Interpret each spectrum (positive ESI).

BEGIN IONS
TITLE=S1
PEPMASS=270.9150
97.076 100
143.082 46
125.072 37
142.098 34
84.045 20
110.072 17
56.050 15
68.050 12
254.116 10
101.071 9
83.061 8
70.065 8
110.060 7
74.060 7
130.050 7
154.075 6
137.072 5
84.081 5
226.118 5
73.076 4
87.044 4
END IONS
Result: Low-mass fragments fit 70.065 C4H8N+, 68.050 C4H6N+, 56.050 C3H6N+. Elutes at 0.8 min.

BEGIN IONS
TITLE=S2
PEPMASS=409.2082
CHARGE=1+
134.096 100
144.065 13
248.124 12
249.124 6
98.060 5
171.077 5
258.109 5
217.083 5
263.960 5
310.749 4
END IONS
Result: C19H29N4O6+; most likely C19H28N4O6 as [M+H]+. No structure assigned. Elutes at 1.4 min.
Ranked candidates for C19H28N4O6 [M+H]+: CNC(Cc1ccccc1)C(=O)NC(CO)C(=O)NC(CCCC(N)=O)C(=O)O (in silico): 9%; CNC(Cc1ccccc1)C(=O)NC(CCN)C(=O)NC(CCC(=O)O)C(=O)O (in silico): 4%; not listed: 87%
Assigned peaks: 249.124 C13H17N2O3+; 248.124 C9H18N3O5+; 171.077 C7H11N2O3+; 144.065 C6H10NO3+; 134.096 C9H12N+; 98.060 C5H8NO+

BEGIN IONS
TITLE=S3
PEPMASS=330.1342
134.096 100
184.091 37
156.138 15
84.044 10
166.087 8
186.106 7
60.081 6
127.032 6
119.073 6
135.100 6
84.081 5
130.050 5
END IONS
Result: C18H20NO5+; most likely C18H19NO5 as [M+H]+. No structure assigned. Elutes at 1.4 min.
Assigned peaks: 166.087 C9H12NO2+; 134.096 C9H12N+; 130.050 C5H8NO3+; 84.081 C5H10N+; 84.044 C4H6NO+; 60.081 C3H10N+

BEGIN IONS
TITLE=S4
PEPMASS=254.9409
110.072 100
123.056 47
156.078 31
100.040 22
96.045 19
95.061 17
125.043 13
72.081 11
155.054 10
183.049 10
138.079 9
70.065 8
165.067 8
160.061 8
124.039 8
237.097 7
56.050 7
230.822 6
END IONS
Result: Not annotated. Elutes at 0.8 min.

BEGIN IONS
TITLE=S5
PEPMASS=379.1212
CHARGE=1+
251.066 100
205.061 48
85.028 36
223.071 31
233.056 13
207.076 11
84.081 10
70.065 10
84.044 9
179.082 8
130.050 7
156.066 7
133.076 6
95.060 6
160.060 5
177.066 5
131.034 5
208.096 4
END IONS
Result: Low-mass fragments fit 156.066 C7H10NO3+, 133.076 C8H9N2+, 130.050 C5H8NO3+, 95.060 C5H7N2+, 85.028 C4H5O2+, 84.081 C5H10N+, 84.044 C4H6NO+, 70.065 C4H8N+. Elutes at 1.1 min.

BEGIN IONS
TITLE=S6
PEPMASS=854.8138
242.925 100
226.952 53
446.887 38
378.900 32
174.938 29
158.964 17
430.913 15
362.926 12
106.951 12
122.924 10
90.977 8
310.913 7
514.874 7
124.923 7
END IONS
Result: Reads as salt cluster ion (C12H12O24Na12K+). Elutes at 0.8 min.

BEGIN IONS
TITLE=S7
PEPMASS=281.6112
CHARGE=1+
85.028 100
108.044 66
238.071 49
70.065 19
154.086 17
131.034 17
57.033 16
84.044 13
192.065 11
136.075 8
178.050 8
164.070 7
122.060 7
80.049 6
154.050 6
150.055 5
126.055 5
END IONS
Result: Low-mass fragments fit 80.049 C5H6N+, 70.065 C4H8N+, 57.033 C3H5O+. Elutes at 1.2 min.

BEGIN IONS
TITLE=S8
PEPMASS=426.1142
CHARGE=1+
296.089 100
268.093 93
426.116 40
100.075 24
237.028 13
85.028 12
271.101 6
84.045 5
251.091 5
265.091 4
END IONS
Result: Low-mass fragments fit 100.075 C5H10NO+, 85.028 C4H5O2+, 84.045 C4H6NO+. Elutes at 1.1 min.

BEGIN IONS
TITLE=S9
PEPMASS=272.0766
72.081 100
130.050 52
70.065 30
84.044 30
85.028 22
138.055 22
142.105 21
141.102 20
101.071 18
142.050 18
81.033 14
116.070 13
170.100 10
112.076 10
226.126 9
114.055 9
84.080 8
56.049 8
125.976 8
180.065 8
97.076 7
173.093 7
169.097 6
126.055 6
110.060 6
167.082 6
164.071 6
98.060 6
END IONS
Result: Best ion formula, uncertain: C11H14NO7+. Elutes at 1.2 min.
Assigned peaks: 180.065 C9H10NO3+ loss of C2H4O4; 164.071 C9H10NO2+; 142.050 C6H8NO3+; 138.055 C7H8NO2+; 130.050 C5H8NO3+; 126.055 C6H8NO2+; 116.070 C5H10NO2+; 114.055 C5H8NO2+; 112.076 C6H10NO+; 110.060 C6H8NO+; 98.060 C5H8NO+; 85.028 C4H5O2+; 84.080 C5H10N+; 84.044 C4H6NO+; 81.033 C5H5O+; 72.081 C4H10N+; 70.065 C4H8N+; 56.049 C3H6N+

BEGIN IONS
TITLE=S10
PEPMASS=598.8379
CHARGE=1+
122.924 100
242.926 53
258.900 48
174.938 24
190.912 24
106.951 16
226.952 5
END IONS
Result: Reads as inorganic or metal-containing ion. Elutes at 0.8 min.

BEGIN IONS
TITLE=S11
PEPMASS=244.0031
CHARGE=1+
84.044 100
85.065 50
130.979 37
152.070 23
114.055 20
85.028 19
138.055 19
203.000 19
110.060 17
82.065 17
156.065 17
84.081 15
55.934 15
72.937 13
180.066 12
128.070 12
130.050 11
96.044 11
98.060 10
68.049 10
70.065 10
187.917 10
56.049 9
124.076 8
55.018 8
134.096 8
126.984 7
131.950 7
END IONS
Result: Low-mass fragments fit 96.044 C5H6NO+, 85.028 C4H5O2+, 55.018 C3H3O+. Elutes at 1.5 min.

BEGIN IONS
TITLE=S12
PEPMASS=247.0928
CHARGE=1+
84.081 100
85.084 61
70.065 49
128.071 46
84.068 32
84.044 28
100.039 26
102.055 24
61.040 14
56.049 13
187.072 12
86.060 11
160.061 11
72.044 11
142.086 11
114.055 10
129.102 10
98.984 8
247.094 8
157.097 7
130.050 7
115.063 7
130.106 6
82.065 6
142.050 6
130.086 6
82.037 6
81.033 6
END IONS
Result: Best ion formula, uncertain: C9H15N2O6+. Class: Carboxylic acids and derivatives. Elutes at 0.8 min.
Ranked candidates for C9H14N2O6 [M+H]+: succinylglutamine, NC(=O)CCC(NC(=O)CCC(=O)O)C(=O)O: 14%; 2-[(2-acetamidoacetyl)amino]pentanedioic acid, CC(=O)NCC(=O)NC(CCC(=O)O)C(=O)O: 7%; 2-[(4-amino-4-oxobutanoyl)amino]pentanedioic acid, NC(=O)CCC(=O)NC(CCC(=O)O)C(=O)O: 5%; not listed: 74%
Assigned peaks: 247.094 precursor; 187.072 C7H11N2O4+ loss of C2H4O2; 160.061 C6H10NO4+ loss of C3H5NO2; 157.097 C7H13N2O2+ loss of C2H2O4; 142.086 C7H12NO2+; 142.050 C6H8NO3+; 130.086 C6H12NO2+; 130.050 C5H8NO3+; 129.102 C6H13N2O+; 128.071 C6H10NO2+; 114.055 C5H8NO2+; 102.055 C4H8NO2+; 100.039 C4H6NO2+; 86.060 C4H8NO+; 84.081 C5H10N+; 84.044 C4H6NO+; 82.065 C5H8N+; 81.033 C5H5O+; 72.044 C3H6NO+; 70.065 C4H8N+; 56.049 C3H6N+

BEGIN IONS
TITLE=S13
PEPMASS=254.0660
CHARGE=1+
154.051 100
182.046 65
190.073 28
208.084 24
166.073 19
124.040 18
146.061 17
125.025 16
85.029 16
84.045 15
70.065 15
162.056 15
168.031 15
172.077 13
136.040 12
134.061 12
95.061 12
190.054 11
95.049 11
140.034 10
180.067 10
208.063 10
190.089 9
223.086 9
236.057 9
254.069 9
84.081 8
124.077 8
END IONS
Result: Low-mass fragments fit 140.034 C6H6NO3+, 95.061 C5H7N2+, 95.049 C6H7O+, 85.029 C4H5O2+, 84.081 C5H10N+, 84.045 C4H6NO+, 70.065 C4H8N+. Elutes at 1.1 min.

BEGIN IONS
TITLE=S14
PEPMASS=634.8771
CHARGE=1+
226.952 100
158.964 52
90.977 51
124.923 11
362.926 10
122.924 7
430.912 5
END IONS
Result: Reads as inorganic or metal-containing ion. Elutes at 0.8 min.

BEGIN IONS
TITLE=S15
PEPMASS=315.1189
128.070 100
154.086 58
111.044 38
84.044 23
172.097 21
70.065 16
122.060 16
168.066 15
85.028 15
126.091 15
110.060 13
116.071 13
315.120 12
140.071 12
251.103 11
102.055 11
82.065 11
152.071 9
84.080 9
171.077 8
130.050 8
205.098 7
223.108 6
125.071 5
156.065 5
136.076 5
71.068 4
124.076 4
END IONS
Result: C13H19N2O7+; most likely C13H18N2O7 as [M+H]+. No structure assigned. Elutes at 1.3 min.
Ranked candidates for C13H18N2O7 [M+H]+: O=C(O)C(=O)CCNC(CCCN1C=CC1C(=O)O)C(=O)O (in silico): 11%; C#CCCC(=O)NC(CCC(=O)NC(CO)C(=O)O)C(=O)O (in silico): 3%; not listed: 86%
Assigned peaks: 315.120 precursor; 251.103 C12H15N2O4+ loss of CH2O2 + H2O; 223.108 C11H15N2O3+ loss of C2H4O4; 205.098 C11H13N2O2+; 172.097 C8H14NO3+; 171.077 C7H11N2O3+; 168.066 C8H10NO3+; 156.065 C7H10NO3+; 154.086 C8H12NO2+; 152.071 C8H10NO2+; 140.071 C7H10NO2+; 136.076 C8H10NO+; 130.050 C5H8NO3+; 128.070 C6H10NO2+; 126.091 C7H12NO+; 125.071 C6H9N2O+; 124.076 C7H10NO+; 122.060 C7H8NO+; 116.071 C5H10NO2+; 111.044 C6H7O2+; 110.060 C6H8NO+; 102.055 C4H8NO2+; 85.028 C4H5O2+; 84.080 C5H10N+; 84.044 C4H6NO+; 82.065 C5H8N+; 70.065 C4H8N+

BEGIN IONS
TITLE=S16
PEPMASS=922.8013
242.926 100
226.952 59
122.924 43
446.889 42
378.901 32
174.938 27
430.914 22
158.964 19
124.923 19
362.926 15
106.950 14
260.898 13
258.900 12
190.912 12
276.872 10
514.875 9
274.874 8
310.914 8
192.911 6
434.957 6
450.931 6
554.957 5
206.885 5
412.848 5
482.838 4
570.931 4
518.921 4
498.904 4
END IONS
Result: Reads as salt cluster ion (C13H9O22F6Na11K+). Elutes at 0.8 min.

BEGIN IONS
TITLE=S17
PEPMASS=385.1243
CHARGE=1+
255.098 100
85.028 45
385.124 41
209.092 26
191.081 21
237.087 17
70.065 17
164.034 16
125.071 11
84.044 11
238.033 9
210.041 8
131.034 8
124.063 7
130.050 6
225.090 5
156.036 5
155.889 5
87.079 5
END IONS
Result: C16H21N2O9+; most likely C16H20N2O9 as [M+H]+. No structure assigned. Elutes at 1.4 min.
Assigned peaks: 385.124 precursor; 255.098 C11H15N2O5+; 238.033 C10H8NO6+; 237.087 C11H13N2O4+; 209.092 C10H13N2O3+; 191.081 C10H11N2O2+; 164.034 C8H6NO3+; 131.034 C5H7O4+; 130.050 C5H8NO3+; 125.071 C6H9N2O+; 85.028 C4H5O2+; 84.044 C4H6NO+; 70.065 C4H8N+

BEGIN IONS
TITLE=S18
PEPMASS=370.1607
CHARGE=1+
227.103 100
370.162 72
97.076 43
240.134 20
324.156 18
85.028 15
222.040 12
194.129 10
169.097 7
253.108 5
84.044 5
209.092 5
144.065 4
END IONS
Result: Best ion formula, uncertain: C16H24N3O7+. Elutes at 0.9 min.
Assigned peaks: 370.162 precursor; 324.156 C15H22N3O5+ loss of CH2O2; 240.134 C11H18N3O3+; 227.103 C10H15N2O4+; 222.040 C10H8NO5+; 209.092 C10H13N2O3+; 194.129 C10H16N3O+; 169.097 C8H13N2O2+; 144.065 C6H10NO3+; 97.076 C5H9N2+; 85.028 C4H5O2+; 84.044 C4H6NO+

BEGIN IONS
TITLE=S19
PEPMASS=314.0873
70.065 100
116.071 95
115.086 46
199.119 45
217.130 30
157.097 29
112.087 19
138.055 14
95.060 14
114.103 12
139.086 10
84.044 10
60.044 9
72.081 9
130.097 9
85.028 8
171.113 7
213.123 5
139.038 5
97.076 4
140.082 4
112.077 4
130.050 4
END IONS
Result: Losses from the precursor: C6H8O6 to 138.055. Low-mass fragments fit 139.086 C7H11N2O+, 138.055 C7H8NO2+, 130.097 C5H12N3O+, 116.071 C5H10NO2+, 112.087 C5H10N3+, 95.060 C5H7N2+, 85.028 C4H5O2+, 84.044 C4H6NO+, 72.081 C4H10N+, 70.065 C4H8N+, 60.044 C2H6NO+. Elutes at 1.5 min.

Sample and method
Sample origin: Amycolatopsis japonicum
Instrument: Orbitrap ID-X
Preparation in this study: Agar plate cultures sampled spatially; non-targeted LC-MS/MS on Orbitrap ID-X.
Setting: agar plate
Data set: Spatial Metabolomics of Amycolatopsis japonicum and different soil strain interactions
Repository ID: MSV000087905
